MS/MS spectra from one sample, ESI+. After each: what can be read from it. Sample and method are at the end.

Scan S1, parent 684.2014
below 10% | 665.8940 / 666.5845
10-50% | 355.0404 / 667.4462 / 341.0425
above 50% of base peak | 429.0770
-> Reads as siloxane background ion. This scan alone may not settle the call. Confidence 0.93. Retention 2328 s.

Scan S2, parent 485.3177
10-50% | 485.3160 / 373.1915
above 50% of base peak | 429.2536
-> Tentative composition C30H46O3P+. Class: Benzene and substituted derivatives. Confidence 0.60. Retention 2355 s.
Fragment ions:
373.1915 C22H30O3P+ loss of C8H16
429.2536 C26H38O3P+ loss of C4H8
485.3160 C30H46O3P+ (precursor)

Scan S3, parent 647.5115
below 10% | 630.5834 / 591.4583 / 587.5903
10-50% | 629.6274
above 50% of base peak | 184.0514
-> A weak lead: SM 30:1;O2, C35H71N2O6P, [M+H]+. This scan alone may not settle the call. Confidence 0.68. Retention 2379 s.

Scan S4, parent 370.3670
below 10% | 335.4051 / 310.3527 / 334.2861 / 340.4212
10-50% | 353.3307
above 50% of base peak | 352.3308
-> The ion is C23H48NO2+. This scan alone may not settle the call. Confidence 0.95. Retention 2371 s.

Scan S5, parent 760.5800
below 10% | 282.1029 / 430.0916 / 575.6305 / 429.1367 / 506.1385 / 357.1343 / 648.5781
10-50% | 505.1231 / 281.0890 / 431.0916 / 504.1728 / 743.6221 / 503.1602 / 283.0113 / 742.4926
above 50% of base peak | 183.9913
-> Tentative composition C42H83NO8P+. This scan alone may not settle the call. Retention 2343 s.

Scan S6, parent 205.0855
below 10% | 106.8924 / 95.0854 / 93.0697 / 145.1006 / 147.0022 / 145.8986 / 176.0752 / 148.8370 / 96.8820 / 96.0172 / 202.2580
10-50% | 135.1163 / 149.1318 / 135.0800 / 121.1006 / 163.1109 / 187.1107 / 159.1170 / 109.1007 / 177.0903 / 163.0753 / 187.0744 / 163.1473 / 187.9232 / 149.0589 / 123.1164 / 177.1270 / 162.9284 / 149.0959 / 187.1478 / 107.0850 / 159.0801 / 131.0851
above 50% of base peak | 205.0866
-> The ion is C12H13O3+. Retention 2366 s.

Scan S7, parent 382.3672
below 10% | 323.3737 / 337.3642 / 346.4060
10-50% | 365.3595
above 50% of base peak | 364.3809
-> Tentative composition C24H48NO2+. This scan alone may not settle the call. Some main peaks are unassigned, so the spectrum may be mixed. Retention 2320 s.

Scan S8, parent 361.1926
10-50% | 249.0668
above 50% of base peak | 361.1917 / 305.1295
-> Likely formula C21H29O3P ([M+H]+, ion C21H30O3P+). Class: Benzene and substituted derivatives. Confidence 0.70. Retention 2389 s.
Fragment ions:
249.0668 C13H14O3P+ loss of C8H16
305.1295 C17H22O3P+ loss of C4H8
361.1917 C21H30O3P+ (precursor)
Candidates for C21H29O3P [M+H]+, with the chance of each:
CC(C)(C)c1ccc(OP(C)(=O)Oc2ccc(C(C)(C)C)cc2)cc1: 0.20
CC(C)(C)c1ccccc1OP(C)(=O)Oc1ccccc1C(C)(C)C (in silico): 0.04
not listed: 0.76

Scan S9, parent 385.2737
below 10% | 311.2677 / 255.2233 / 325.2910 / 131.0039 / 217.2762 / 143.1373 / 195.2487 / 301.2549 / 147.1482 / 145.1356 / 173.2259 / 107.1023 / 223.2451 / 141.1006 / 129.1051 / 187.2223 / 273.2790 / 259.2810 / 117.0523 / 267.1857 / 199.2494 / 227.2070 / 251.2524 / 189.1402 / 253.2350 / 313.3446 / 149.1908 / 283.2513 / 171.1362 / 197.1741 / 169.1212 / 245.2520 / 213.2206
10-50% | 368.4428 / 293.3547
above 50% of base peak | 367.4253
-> Tentative composition C25H37O3+. This scan alone may not settle the call. Retention 2358 s.

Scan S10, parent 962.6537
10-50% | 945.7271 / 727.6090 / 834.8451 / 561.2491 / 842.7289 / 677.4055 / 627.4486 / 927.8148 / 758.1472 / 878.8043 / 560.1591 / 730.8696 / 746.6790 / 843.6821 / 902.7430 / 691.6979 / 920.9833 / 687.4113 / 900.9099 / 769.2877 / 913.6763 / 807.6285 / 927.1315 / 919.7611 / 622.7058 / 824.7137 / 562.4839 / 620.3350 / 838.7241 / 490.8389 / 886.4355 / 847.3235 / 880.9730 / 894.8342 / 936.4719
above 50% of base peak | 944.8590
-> Tentative composition C58H94NO6P2+. Another ion of the same compound would help confirm this. Some main peaks are unassigned, so the spectrum may be mixed. Retention 2421 s.

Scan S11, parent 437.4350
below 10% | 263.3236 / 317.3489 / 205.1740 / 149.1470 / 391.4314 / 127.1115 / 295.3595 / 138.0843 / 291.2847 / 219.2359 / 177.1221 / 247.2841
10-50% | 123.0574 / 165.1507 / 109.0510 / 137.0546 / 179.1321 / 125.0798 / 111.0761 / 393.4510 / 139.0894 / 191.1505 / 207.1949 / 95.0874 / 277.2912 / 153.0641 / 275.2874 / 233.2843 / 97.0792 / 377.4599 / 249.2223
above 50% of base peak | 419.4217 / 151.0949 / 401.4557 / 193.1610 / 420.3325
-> Tentative composition C29H57O2+. Some main peaks are unassigned, so the spectrum may be mixed. Retention 2426 s.

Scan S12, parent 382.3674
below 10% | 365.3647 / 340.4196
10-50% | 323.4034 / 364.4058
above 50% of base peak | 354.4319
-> Tentative composition C24H48NO2+. Some main peaks are unassigned, so the spectrum may be mixed. Retention 2386 s.

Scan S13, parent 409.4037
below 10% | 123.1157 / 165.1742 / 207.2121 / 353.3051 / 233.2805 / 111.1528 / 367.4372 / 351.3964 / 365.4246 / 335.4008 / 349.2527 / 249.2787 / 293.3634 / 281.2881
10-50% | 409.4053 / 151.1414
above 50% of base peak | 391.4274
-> The ion is C27H53O2+. This scan alone may not settle the call. Some main peaks are unassigned, so the spectrum may be mixed. Retention 2342 s.

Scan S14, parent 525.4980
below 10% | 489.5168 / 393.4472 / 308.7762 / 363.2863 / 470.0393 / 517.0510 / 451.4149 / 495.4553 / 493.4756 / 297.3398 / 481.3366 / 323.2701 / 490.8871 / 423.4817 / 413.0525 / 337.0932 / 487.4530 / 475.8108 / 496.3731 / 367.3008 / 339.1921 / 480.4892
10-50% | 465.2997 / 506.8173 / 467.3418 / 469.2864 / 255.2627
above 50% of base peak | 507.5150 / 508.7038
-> Tentative composition C32H65N2O3+. This scan alone may not settle the call. Retention 2335 s.

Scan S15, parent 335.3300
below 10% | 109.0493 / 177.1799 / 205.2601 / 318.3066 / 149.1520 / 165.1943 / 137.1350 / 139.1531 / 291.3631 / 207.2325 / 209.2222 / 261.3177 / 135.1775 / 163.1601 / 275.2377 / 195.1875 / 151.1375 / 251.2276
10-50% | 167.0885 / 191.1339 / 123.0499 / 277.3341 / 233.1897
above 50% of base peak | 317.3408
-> The ion is C23H43O+. This scan alone may not settle the call. Some main peaks are unassigned, so the spectrum may be mixed. Retention 2332 s.

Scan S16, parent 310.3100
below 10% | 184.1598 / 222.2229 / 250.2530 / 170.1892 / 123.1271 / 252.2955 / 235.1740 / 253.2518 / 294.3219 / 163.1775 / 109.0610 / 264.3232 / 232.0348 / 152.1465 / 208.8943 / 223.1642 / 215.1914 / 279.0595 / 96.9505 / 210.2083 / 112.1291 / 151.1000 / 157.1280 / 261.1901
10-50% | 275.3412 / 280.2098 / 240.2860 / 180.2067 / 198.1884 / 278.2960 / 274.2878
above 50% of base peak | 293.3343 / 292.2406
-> Tentative composition C20H40NO+. This scan alone may not settle the call. Retention 2327 s.

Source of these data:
Sample origin: Homo sapiens
Acquired on: LTQ Orbitrap Velos
Time: 24 h
Method: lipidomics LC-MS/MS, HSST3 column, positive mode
Treatment: icMERS-CoV infection
Material: primary lung fibroblasts
Dataset: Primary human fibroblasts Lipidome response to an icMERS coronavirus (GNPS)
